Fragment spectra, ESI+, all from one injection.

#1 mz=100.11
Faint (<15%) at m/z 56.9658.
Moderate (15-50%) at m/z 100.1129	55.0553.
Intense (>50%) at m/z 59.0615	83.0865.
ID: No confident formula. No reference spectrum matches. Retention time: 16.2 min.

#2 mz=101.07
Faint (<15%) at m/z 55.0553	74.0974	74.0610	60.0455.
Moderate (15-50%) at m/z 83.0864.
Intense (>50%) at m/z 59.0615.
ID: Low-mass fragments fit 74.0610 C3H8NO+, 59.0615 C2H7N2+. No confident formula. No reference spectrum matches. Retention time: 16.2 min.

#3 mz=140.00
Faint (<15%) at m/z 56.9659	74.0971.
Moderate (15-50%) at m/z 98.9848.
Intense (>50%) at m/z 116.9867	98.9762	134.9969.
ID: Likely inorganic or metal-containing ion. Retention time: 16.3 min.

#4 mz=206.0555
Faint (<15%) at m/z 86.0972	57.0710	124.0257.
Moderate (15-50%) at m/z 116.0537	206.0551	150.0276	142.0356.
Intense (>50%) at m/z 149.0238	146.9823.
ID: No confident formula. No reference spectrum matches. Retention time: 16.3 min.

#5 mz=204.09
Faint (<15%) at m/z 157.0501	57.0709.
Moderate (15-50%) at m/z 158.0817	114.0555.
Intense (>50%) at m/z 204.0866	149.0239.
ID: Low-mass fragments fit 57.0709 C4H9+. No confident formula. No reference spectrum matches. Retention time: 16.3 min.

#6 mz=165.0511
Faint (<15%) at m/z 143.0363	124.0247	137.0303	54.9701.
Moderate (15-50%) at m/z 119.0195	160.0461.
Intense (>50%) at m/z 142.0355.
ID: Likely magnesium adduct ion: MgC6H9N2O2+. Retention time: 16.3 min.

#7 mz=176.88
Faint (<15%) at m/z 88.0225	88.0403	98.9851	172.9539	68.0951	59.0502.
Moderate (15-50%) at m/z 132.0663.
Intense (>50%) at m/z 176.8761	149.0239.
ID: No confident formula. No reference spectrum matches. Retention time: 16.3 min.

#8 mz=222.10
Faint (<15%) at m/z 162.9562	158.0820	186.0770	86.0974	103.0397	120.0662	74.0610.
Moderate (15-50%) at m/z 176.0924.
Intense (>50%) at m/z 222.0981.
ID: Low-mass fragments fit 158.0820 C7H12NO3+, 86.0974 C5H12N+. No confident formula. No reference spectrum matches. Retention time: 16.4 min.

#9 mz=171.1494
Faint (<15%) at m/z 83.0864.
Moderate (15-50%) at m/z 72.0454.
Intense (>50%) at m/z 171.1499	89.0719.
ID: Low-mass fragments fit 89.0719 C3H9N2O+, 83.0864 C6H11+, 72.0454 C3H6NO+. No confident formula. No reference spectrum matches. Retention time: 16.4 min.

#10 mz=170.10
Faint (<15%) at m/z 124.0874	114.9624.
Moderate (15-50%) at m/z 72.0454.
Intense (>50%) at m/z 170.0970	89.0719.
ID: No confident formula. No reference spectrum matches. Retention time: 16.4 min.

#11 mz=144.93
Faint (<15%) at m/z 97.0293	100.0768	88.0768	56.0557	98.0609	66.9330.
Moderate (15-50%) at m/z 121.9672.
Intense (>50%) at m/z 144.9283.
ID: No confident formula. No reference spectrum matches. Retention time: 16.4 min.

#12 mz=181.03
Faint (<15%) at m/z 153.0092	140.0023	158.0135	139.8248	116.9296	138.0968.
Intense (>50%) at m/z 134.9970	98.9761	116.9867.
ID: Likely calcium adduct ion: CaC9H10Na+. Retention time: 16.4 min.

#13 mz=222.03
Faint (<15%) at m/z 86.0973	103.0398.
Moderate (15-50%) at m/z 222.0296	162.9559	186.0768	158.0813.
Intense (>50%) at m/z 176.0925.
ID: Low-mass fragments fit 103.0398 C4H7O3+. No confident formula. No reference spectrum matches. Retention time: 16.4 min.

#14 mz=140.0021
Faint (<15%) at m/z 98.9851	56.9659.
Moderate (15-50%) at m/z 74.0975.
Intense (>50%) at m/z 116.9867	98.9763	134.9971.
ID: Likely inorganic or metal-containing ion. Retention time: 16.4 min.

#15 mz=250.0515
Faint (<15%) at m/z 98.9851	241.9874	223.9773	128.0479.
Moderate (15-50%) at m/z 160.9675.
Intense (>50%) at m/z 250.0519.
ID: Likely inorganic or metal-containing ion. Retention time: 16.4 min.

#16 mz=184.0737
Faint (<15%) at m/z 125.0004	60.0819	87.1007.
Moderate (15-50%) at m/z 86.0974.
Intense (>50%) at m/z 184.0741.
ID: Low-mass fragments fit 86.0974 C5H12N+, 60.0819 C3H10N+. No confident formula. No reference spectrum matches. Retention time: 16.5 min.

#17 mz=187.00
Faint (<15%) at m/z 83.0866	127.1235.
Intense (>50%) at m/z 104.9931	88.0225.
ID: No confident formula. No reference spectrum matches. Retention time: 16.5 min.

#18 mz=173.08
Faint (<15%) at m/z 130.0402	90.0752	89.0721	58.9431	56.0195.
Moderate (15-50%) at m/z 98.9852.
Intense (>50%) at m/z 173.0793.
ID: No confident formula. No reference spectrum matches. Retention time: 16.5 min.

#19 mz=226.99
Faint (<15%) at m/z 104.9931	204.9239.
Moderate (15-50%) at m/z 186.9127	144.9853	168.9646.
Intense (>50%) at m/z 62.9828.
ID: Likely inorganic or metal-containing ion. Retention time: 16.6 min.

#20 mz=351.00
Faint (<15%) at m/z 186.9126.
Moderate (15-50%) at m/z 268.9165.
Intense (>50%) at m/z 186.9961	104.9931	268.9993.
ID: Likely salt cluster ion: C8H12O8Na5+. Retention time: 16.6 min.

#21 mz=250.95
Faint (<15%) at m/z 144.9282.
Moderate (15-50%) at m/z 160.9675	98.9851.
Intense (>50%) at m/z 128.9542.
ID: Likely inorganic or metal-containing ion. Retention time: 16.6 min.

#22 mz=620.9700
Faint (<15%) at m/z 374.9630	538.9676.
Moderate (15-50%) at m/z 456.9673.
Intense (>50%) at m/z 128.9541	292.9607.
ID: Likely inorganic or metal-containing ion. Retention time: 16.6 min.

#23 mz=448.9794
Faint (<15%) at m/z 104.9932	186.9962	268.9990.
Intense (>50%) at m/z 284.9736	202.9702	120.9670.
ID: Likely inorganic or metal-containing ion. Retention time: 16.6 min.

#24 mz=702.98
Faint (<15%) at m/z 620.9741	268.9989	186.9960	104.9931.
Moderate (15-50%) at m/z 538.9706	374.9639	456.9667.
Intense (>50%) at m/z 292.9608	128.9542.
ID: Likely salt cluster ion: C12H20N2O19Na9+. A better scan would help confirm this. Retention time: 16.6 min.

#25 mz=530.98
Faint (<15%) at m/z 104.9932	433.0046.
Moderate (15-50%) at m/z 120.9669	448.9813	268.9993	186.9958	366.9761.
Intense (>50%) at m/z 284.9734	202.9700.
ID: Likely inorganic or metal-containing ion. Retention time: 16.7 min.

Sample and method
Sample origin: Paenibacillus_sp
MS platform: Q Exactive
Preparation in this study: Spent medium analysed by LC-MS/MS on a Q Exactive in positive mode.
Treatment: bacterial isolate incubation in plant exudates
Material: spent medium
Strain: URHA0014
Method: Q Exactive, positive mode, LC-MS/MS
Title: Avena isolates exudates uptake
Accession: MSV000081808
